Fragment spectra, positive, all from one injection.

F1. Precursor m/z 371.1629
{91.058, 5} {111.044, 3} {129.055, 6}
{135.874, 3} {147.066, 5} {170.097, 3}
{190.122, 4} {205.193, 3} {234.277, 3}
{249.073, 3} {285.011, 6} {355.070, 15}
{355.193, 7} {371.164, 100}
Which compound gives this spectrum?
By mass alone: 170.097 C12H12N+, 129.055 C6H9O3+, 111.044 C6H7O2+. Observed at 1.2 min.

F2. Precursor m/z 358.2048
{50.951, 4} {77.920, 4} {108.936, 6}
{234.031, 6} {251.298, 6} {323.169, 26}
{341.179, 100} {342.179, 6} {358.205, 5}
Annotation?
No confident match or formula. Observed at 1.2 min.

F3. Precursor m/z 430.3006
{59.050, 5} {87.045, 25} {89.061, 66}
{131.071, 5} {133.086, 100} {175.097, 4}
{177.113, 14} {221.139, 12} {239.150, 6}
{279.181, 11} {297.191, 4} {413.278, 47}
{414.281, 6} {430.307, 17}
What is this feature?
By mass alone: 133.086 C6H13O3+, 89.061 C4H9O2+, 87.045 C4H7O2+. Possible markers: 133.086 (polyethylene glycol unit), 89.061 (polyethylene glycol unit). Observed at 1.4 min.

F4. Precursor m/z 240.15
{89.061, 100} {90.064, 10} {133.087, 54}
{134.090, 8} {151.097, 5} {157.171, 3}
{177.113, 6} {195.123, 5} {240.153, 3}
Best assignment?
By mass alone: 89.061 C4H9O2+. Possible markers: 89.061 (polyethylene glycol unit). Observed at 1.9 min.

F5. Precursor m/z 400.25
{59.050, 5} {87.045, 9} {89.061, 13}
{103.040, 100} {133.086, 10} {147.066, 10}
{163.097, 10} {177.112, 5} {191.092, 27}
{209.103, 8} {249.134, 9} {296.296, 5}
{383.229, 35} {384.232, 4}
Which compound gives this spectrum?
By mass alone: 133.086 C6H13O3+, 103.040 C4H7O3+, 89.061 C4H9O2+, 87.045 C4H7O2+. Observed at 2.5 min.

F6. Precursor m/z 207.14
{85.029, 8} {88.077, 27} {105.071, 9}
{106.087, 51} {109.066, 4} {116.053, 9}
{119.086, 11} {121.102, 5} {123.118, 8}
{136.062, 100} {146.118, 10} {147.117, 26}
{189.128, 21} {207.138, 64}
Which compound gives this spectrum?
By mass alone: 147.117 C11H15+, 123.118 C9H15+, 119.086 C9H11+, 105.071 C8H9+, 85.029 C4H5O2+. Observed at 2.6 min.

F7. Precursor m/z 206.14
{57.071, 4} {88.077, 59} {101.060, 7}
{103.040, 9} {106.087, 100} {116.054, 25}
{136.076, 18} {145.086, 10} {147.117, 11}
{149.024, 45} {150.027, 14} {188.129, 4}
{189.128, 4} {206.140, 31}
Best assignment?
By mass alone: 147.117 C11H15+, 145.086 C7H13O3+, 136.076 C8H10NO+, 106.087 C4H12NO2+, 103.040 C4H7O3+, 101.060 C5H9O2+, 88.077 C4H10NO+. Possible markers: 136.076 (tyrosine immonium). Observed at 2.7 min.

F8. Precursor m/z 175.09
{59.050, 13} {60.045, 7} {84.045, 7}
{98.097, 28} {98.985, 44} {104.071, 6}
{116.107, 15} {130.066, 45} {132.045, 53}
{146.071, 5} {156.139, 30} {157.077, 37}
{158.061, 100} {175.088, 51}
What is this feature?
By mass alone: 116.107 C6H14NO+, 98.097 C6H12N+, 84.045 C4H6NO+, 60.045 C2H6NO+. Observed at 3.5 min.

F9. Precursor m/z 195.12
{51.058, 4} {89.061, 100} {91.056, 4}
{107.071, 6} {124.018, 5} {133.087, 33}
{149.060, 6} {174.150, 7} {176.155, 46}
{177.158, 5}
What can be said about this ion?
No annotation. Observed at 3.6 min.

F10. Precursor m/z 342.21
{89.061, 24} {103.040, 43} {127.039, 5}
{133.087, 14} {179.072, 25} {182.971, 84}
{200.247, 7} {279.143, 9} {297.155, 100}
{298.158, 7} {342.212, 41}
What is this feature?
By mass alone: 133.087 C6H13O3+, 103.040 C4H7O3+, 89.061 C4H9O2+. Possible markers: 89.061 (polyethylene glycol unit). Observed at 3.8 min.

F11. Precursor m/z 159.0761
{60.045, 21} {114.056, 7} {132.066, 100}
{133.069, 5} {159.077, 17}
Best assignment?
By mass alone: 132.066 C5H10NO3+, 114.056 C5H8NO2+, 60.045 C2H6NO+. Observed at 4.2 min.

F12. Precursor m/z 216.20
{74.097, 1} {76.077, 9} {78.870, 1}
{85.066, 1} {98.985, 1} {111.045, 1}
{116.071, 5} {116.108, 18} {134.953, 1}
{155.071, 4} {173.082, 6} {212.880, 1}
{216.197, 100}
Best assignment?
No confident match or formula. Observed at 4.5 min.

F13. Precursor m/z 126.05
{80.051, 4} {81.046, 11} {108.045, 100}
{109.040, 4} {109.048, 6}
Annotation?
No annotation. Observed at 5.2 min.

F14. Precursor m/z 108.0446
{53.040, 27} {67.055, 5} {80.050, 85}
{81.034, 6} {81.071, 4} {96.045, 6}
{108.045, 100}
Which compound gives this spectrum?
By mass alone: 81.034 C5H5O+, 80.050 C5H6N+. Observed at 5.2 min.

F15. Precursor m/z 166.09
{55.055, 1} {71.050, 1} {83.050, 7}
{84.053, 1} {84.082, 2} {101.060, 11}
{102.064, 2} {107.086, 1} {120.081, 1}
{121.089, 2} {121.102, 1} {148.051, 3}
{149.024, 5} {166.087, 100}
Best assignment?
No annotation. Observed at 5.2 min.

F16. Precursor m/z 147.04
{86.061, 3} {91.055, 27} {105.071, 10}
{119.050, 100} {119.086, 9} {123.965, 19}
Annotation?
No annotation. Observed at 5.5 min.

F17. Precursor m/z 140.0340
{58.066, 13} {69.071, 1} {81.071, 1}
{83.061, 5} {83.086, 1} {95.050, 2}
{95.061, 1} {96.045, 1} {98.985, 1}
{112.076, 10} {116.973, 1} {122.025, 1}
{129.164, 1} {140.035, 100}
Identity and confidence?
By mass alone: 96.045 C5H6NO+. Observed at 5.6 min.

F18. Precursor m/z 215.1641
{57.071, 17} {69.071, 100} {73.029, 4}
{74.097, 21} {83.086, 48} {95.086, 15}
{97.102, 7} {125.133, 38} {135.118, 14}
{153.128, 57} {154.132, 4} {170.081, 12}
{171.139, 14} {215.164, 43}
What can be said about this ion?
By mass alone: 171.139 C10H19O2+, 153.128 C10H17O+, 125.133 C9H17+, 97.102 C7H13+, 95.086 C7H11+, 83.086 C6H11+. Observed at 5.8 min.

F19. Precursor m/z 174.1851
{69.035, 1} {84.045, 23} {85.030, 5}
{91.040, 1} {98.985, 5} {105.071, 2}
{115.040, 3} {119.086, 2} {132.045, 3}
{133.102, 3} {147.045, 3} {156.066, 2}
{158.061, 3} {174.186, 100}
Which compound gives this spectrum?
No annotation. Observed at 6.3 min.

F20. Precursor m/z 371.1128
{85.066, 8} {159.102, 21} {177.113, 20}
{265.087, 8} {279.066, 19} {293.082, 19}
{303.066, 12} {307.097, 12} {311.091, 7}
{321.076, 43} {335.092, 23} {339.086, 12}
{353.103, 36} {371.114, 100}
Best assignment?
By mass alone: 85.066 C5H9O+. Observed at 6.8 min.

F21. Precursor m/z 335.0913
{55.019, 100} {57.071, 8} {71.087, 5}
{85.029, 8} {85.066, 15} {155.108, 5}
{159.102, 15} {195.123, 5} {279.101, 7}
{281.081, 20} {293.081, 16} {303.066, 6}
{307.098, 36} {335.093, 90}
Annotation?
By mass alone: 85.066 C5H9O+, 85.029 C4H5O2+, 71.087 C5H11+. Observed at 6.8 min.

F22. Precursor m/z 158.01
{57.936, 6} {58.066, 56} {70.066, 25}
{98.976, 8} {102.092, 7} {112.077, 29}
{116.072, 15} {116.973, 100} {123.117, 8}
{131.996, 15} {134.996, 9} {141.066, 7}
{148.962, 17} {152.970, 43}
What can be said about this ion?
Likely inorganic or metal-containing ion. This scan alone may not settle the call. Confidence 0.78. Observed at 7.3 min.

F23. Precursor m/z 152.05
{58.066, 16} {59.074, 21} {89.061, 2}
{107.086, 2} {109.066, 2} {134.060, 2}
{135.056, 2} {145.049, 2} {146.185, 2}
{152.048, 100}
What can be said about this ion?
By mass alone: 89.061 C4H9O2+. Observed at 7.4 min.

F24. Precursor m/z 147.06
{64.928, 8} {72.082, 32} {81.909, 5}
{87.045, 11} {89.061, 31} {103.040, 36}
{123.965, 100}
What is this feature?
By mass alone: 72.082 C4H10N+. Observed at 7.6 min.

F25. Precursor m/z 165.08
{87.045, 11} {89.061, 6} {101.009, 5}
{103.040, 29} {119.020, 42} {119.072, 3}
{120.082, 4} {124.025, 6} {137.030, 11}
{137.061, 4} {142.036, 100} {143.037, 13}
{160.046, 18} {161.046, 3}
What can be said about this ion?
No annotation. Observed at 7.9 min.

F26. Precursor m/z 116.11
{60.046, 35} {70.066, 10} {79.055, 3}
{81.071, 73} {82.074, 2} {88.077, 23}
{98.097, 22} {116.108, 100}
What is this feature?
No confident match or formula. Observed at 8.1 min.

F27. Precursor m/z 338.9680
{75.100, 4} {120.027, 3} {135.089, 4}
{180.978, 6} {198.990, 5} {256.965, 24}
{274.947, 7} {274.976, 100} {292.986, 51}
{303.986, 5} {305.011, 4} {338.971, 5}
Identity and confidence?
Likely inorganic or metal-containing ion. Confidence 0.80. Observed at 9.0 min.

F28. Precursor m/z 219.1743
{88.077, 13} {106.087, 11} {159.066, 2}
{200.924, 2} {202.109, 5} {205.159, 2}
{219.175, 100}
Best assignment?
No annotation. Observed at 9.3 min.

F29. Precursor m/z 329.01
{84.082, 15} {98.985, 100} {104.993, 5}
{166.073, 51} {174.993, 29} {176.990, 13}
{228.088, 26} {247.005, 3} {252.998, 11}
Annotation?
By mass alone: 84.082 C5H10N+. Observed at 9.6 min.

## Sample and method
Organism: Sphingomonas_sp
MS platform: Q Exactive
Study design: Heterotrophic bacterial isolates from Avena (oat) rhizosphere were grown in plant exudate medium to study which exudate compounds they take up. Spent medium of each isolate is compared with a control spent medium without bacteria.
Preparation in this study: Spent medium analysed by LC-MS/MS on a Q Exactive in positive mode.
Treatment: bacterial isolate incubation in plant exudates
Material: spent medium
Method: Q Exactive, positive mode, LC-MS/MS
Strain: URHD0057
Title: Avena isolates exudates uptake
Accession: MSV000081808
